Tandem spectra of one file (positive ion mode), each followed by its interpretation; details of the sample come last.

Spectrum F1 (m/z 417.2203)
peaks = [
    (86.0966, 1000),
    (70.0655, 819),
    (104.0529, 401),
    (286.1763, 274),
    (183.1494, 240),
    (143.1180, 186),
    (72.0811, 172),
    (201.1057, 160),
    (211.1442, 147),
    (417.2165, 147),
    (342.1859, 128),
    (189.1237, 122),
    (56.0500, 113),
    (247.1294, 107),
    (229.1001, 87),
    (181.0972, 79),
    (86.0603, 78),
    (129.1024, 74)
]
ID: Fragments with one fitting formula: 143.1180 C7H15N2O+, 129.1024 C6H13N2O+, 86.0966 C5H12N+, 86.0603 C4H8NO+, 72.0811 C4H10N+, 70.0655 C4H8N+, 56.0500 C3H6N+. Often a marker: 86.0966 (leucine or isoleucine immonium), 70.0655 (proline immonium); isomers are possible. Retention 175 s.

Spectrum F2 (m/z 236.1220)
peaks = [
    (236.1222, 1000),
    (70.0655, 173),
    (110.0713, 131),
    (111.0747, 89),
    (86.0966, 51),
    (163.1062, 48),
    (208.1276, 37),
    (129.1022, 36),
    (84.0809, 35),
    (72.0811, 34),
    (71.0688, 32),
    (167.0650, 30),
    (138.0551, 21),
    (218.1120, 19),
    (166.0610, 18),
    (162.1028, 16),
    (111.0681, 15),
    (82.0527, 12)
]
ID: [M+H]+ of C11H14N4O2, probably Cyclo(his-pro), O=C1C(Cc2cnc[nH]2)N=C(O)C2CCCN12. Likely class: Carboxylic acids and derivatives. The selected precursor is its M+1 isotope peak. Retention 49 s.

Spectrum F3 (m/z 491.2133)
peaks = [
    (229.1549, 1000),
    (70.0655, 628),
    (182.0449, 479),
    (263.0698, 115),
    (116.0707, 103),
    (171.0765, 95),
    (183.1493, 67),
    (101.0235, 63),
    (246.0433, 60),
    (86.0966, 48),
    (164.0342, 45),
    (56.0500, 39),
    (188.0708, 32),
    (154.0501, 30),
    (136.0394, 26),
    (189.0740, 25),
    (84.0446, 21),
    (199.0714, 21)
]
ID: Fragments with one fitting formula: 171.0765 C7H11N2O3+, 116.0707 C5H10NO2+, 101.0235 C4H5O3+, 70.0655 C4H8N+. Often a marker: 70.0655 (proline immonium); isomers are possible. Retention 88 s.

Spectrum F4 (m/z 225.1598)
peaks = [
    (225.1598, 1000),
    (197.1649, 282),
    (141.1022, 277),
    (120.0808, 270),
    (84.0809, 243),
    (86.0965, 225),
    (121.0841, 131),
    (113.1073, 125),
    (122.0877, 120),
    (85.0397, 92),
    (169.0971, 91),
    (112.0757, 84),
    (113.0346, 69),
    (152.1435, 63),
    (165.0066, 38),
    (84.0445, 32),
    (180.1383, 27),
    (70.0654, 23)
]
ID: C12H21N2O2+; most likely C12H20N2O2 as [M+H]+. No structure assigned. Retention 60 s.
Peak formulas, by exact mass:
- 225.1598 C12H21N2O2+ (precursor)
- 197.1649 C11H21N2O+ (loss of CO)
- 180.1383 C11H18NO+ (loss of CH3NO)
- 169.0971 C8H13N2O2+ (loss of C4H8)
- 152.1435 C10H18N+ (loss of C2H3NO2)
- 141.1022 C7H13N2O+ (loss of C5H8O)
- 120.0808 C8H10N+
- 113.1073 C6H13N2+
- 113.0346 C4H5N2O2+
- 112.0757 C6H10NO+
- 86.0965 C5H12N+
- 85.0397 C3H5N2O+
- 84.0809 C5H10N+
- 84.0445 C4H6NO+
- 70.0654 C4H8N+

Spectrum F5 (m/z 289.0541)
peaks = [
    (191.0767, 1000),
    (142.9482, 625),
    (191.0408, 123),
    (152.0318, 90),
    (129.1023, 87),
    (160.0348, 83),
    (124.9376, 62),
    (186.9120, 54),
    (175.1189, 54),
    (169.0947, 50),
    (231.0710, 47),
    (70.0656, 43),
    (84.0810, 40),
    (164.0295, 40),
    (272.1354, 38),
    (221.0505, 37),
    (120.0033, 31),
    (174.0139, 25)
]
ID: Precursor loses H3PO4 to 191.0767. Retention 38 s.

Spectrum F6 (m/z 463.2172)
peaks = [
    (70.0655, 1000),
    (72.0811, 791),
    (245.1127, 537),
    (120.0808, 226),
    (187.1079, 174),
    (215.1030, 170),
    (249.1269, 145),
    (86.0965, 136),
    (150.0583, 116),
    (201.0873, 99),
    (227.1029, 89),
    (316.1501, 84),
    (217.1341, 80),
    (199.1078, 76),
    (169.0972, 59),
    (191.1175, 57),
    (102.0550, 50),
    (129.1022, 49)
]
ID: Fragments with one fitting formula: 169.0972 C8H13N2O2+, 120.0808 C8H10N+, 102.0550 C4H8NO2+, 86.0965 C5H12N+, 72.0811 C4H10N+, 70.0655 C4H8N+. Often a marker: 120.0808 (phenylalanine immonium), 70.0655 (proline immonium); isomers are possible. Retention 181 s.

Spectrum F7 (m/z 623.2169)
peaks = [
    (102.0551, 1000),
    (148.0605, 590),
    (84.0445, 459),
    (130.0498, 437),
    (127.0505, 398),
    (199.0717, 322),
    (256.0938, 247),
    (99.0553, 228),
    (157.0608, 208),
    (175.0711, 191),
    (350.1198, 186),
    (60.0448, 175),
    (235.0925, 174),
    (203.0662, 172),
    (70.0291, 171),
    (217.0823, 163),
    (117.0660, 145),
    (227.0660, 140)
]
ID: Fragments with one fitting formula: 157.0608 C6H9N2O3+, 148.0605 C5H10NO4+, 130.0498 C5H8NO3+, 127.0505 C5H7N2O2+, 117.0660 C4H9N2O2+, 102.0551 C4H8NO2+, 99.0553 C4H7N2O+, 84.0445 C4H6NO+, 70.0291 C3H4NO+, 60.0448 C2H6NO+. Often a marker: 84.0445 (glutamate or glutamine fragment); isomers are possible. Candidate ion formulas, none certain: C20H40N4O16P+ 0.38. Retention 48 s.

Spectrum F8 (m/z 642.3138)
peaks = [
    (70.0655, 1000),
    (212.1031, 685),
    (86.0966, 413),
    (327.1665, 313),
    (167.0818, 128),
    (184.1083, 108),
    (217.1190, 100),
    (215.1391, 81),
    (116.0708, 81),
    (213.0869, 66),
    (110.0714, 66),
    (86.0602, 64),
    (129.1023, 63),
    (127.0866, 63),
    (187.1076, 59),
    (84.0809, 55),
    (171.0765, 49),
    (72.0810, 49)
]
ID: Fragments with one fitting formula: 167.0818 C8H11N2O2+, 129.1023 C6H13N2O+, 127.0866 C6H11N2O+, 116.0708 C5H10NO2+, 110.0714 C5H8N3+, 86.0966 C5H12N+, 86.0602 C4H8NO+, 84.0809 C5H10N+, 70.0655 C4H8N+. Often a marker: 86.0966 (leucine or isoleucine immonium), 70.0655 (proline immonium); isomers are possible. Candidate ion formulas, none certain: C32H44N5O9+ 0.13. Retention 203 s.

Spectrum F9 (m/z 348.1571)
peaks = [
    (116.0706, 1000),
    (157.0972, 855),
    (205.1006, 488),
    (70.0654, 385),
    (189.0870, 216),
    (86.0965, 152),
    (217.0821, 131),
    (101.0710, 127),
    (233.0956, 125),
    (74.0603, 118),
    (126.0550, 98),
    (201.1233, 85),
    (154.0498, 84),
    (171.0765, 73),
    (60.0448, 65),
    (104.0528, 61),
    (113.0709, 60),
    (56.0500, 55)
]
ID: Tentatively Thr-Met-Pro, CSCCC(NC(=O)C(N)C(C)O)C(=O)N1CCCC1C(=O)O or a related isomer (C14H25N3O5S, [M+H]+). Likely class: Carboxylic acids and derivatives. Retention 64 s.
Peak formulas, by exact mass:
- 233.0956 C9H17N2O3S+
- 217.0821 C8H13N2O5+
- 205.1006 C8H17N2O2S+
- 201.1233 C9H17N2O3+
- 189.0870 C7H13N2O4+
- 171.0765 C7H11N2O3+
- 157.0972 C7H13N2O2+
- 154.0498 C7H8NO3+
- 126.0550 C6H8NO2+
- 116.0706 C5H10NO2+
- 113.0709 C5H9N2O+
- 104.0528 C4H10NS+
- 101.0710 C4H9N2O+
- 86.0965 C5H12N+
- 74.0603 C3H8NO+
- 70.0654 C4H8N+
- 60.0448 C2H6NO+
- 56.0500 C3H6N+
Candidates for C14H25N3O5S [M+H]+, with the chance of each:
- Thr-Met-Pro, CSCCC(NC(=O)C(N)C(C)O)C(=O)N1CCCC1C(=O)O (0.52)
- other (0.48)

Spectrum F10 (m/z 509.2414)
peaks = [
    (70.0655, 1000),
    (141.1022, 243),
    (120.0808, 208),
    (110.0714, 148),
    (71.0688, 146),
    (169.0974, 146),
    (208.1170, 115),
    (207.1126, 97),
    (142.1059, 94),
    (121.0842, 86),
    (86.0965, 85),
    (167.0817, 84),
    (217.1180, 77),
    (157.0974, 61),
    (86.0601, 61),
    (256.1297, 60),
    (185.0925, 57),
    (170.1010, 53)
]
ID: Fragments with one fitting formula: 169.0974 C8H13N2O2+, 167.0817 C8H11N2O2+, 157.0974 C7H13N2O2+, 141.1022 C7H13N2O+, 120.0808 C8H10N+, 110.0714 C5H8N3+, 86.0965 C5H12N+, 86.0601 C4H8NO+, 70.0655 C4H8N+. Often a marker: 120.0808 (phenylalanine immonium), 70.0655 (proline immonium); isomers are possible. Retention 116 s.

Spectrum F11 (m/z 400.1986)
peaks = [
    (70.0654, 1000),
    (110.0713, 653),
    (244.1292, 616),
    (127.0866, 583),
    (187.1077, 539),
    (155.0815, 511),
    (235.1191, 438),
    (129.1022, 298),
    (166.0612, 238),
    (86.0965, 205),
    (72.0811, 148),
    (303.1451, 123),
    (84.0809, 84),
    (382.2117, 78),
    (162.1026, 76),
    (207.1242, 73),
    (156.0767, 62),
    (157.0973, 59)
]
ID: [M+H]+ of C20H25N5O4; probably O=C(O)C(Cc1ccccc1)NC(=O)C(Cc1cnc[nH]1)NC(=O)C1CCCN1 or a near isomer. Likely class: Polypeptides. Retention 65 s.
Peak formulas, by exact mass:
- 303.1451 C15H19N4O3+ (loss of C5H7NO)
- 244.1292 C10H18N3O4+
- 235.1191 C11H15N4O2+
- 207.1242 C10H15N4O+
- 187.1077 C8H15N2O3+
- 166.0612 C7H8N3O2+
- 162.1026 C9H12N3+
- 157.0973 C7H13N2O2+
- 156.0767 C6H10N3O2+
- 155.0815 C7H11N2O2+
- 129.1022 C6H13N2O+
- 127.0866 C6H11N2O+
- 110.0713 C5H8N3+
- 86.0965 C5H12N+
- 84.0809 C5H10N+
- 72.0811 C4H10N+
- 70.0654 C4H8N+
Candidates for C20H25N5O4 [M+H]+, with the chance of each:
- O=C(O)C(Cc1ccccc1)NC(=O)C(Cc1cnc[nH]1)NC(=O)C1CCCN1 (0.71)
- other (0.29)

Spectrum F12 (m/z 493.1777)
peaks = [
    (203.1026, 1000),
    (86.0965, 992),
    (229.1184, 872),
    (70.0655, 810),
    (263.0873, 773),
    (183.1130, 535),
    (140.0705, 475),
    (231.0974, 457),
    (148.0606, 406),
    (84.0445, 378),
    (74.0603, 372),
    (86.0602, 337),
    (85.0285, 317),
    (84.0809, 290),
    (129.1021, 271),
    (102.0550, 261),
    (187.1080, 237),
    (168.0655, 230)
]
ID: Best ion formula, uncertain: C18H29N4O12+. This scan alone may not settle the call. Retention 49 s.
Peak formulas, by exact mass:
- 263.0873 C9H15N2O7+
- 231.0974 C9H15N2O5+
- 229.1184 C10H17N2O4+
- 203.1026 C8H15N2O4+
- 187.1080 C8H15N2O3+
- 183.1130 C9H15N2O2+
- 168.0655 C8H10NO3+
- 148.0606 C5H10NO4+
- 140.0705 C7H10NO2+
- 129.1021 C6H13N2O+
- 102.0550 C4H8NO2+
- 86.0965 C5H12N+
- 86.0602 C4H8NO+
- 85.0285 C4H5O2+
- 84.0809 C5H10N+
- 84.0445 C4H6NO+
- 74.0603 C3H8NO+
- 70.0655 C4H8N+
Candidates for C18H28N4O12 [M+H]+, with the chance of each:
- CC(O)C(N)C(=O)NC(CCC(=O)O)C(=O)NC(CC(=O)O)C(=O)NC(CCC(=O)O)C(=O)O (in silico) (0.11)
- other (0.89)

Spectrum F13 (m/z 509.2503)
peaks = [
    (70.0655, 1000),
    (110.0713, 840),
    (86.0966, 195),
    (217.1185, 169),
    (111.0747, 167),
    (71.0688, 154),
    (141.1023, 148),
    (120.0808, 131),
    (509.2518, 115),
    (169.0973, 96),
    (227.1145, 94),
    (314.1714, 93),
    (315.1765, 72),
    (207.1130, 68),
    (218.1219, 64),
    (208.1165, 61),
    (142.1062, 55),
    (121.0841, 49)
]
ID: Fragments with one fitting formula: 169.0973 C8H13N2O2+, 141.1023 C7H13N2O+, 120.0808 C8H10N+, 110.0713 C5H8N3+, 86.0966 C5H12N+, 70.0655 C4H8N+. Often a marker: 110.0713 (histidine immonium), 86.0966 (leucine or isoleucine immonium), 70.0655 (proline immonium); isomers are possible. Retention 111 s.

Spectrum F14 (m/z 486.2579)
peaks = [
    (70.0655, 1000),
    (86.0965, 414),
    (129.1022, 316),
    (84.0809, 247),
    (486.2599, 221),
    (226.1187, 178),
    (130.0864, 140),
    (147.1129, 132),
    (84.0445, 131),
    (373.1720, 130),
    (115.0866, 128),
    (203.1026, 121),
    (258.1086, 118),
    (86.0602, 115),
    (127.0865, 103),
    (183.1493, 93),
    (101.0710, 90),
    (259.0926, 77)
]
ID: Best ion formula, uncertain: C21H36N5O8+. This scan alone may not settle the call. Retention 73 s.
Peak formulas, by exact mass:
- 486.2599 C21H36N5O8+ (precursor)
- 373.1720 C15H25N4O7+
- 259.0926 C10H15N2O6+
- 258.1086 C10H16N3O5+
- 226.1187 C10H16N3O3+
- 203.1026 C8H15N2O4+
- 183.1493 C10H19N2O+
- 147.1129 C6H15N2O2+
- 130.0864 C6H12NO2+
- 129.1022 C6H13N2O+
- 127.0865 C6H11N2O+
- 115.0866 C5H11N2O+
- 101.0710 C4H9N2O+
- 86.0965 C5H12N+
- 86.0602 C4H8NO+
- 84.0809 C5H10N+
- 84.0445 C4H6NO+
- 70.0655 C4H8N+

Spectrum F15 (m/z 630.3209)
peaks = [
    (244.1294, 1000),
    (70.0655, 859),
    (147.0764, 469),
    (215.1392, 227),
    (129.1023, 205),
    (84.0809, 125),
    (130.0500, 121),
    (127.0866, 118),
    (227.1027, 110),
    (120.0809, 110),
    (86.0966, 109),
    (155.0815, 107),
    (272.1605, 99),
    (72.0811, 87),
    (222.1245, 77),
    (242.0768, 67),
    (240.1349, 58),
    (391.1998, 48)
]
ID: Fragments with one fitting formula: 155.0815 C7H11N2O2+, 147.0764 C5H11N2O3+, 130.0500 C5H8NO3+, 129.1023 C6H13N2O+, 127.0866 C6H11N2O+, 120.0809 C8H10N+, 86.0966 C5H12N+, 84.0809 C5H10N+, 72.0811 C4H10N+, 70.0655 C4H8N+. Often a marker: 70.0655 (proline immonium); isomers are possible. Candidate ion formulas, none certain: C24H48N5O14+ 0.29. Retention 213 s.

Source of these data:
Sample origin: Bacteroides thetaiotaomicron
Acquired on: Q Exactive
Preparation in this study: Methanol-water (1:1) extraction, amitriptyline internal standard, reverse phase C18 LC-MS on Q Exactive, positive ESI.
Strain: VPI-5482
Medium: diluted BHI
Setting: anaerobic
Method: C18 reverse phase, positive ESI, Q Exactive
Extract: methanol-water (1:1)
Treatment: phloretin
Dose: 100 uL
Time: 12 h
Material: culture supernatant
Dataset: Bacteroides thetaiotaomicron
